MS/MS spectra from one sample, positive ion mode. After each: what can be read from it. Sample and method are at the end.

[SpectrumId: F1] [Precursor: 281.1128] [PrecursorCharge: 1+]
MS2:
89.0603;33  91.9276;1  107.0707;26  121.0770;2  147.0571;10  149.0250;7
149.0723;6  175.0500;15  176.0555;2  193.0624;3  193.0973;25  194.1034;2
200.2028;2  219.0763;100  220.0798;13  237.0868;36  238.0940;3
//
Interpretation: Candidate ion formulas, none certain: C13H17N2O5+ 0.67. The first would be C13H16N2O5 as [M+H]+. Assuming C13H17N2O5+: fragments: 237.0868 C11H13N2O4+, 219.0763 C11H11N2O3+, 193.0973 C10H13N2O2+, 175.0500 C9H7N2O2+, 149.0723 C8H9N2O+, 149.0250 C8H5O3+, 147.0571 C8H7N2O+, 107.0707 C4H11O3+, 89.0603 C4H9O2+. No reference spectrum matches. RT = 0.1 min

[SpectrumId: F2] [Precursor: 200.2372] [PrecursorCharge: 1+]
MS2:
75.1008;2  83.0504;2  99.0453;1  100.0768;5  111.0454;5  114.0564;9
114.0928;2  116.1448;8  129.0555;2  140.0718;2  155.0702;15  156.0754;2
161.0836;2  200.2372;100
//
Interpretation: Ion formula probably C13H30N+. RT = 0.1 min

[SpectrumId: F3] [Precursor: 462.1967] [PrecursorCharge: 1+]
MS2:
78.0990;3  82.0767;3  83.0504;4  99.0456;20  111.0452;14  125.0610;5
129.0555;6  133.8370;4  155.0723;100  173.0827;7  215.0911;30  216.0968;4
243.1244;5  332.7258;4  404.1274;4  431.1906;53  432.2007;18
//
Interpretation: Candidate ion formulas, none certain: C20H32NO11+ 0.51; C18H33NNaO11+ 0.16. The first would be C20H28O11 as [M+NH4]+. Assuming C20H32NO11+: main product ions: 243.1244 C12H19O5+, 215.0911 C10H15O5+, 173.0827 C8H13O4+, 155.0723 C8H11O3+, 129.0555 C6H9O3+, 125.0610 C7H9O2+, 111.0452 C6H7O2+, 99.0456 C5H7O2+. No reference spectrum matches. RT = 0.1 min

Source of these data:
Acquired on: Q Exactive
Preparation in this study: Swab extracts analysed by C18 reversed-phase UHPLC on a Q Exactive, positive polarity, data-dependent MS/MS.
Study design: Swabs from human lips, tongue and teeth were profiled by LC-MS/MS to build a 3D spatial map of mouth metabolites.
Run details: method: C18 RP-UHPLC, Q Exactive, positive mode; run type: standard
Dataset: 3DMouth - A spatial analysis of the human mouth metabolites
Keywords: Human, Swab, Mouth, Teeth
MassIVE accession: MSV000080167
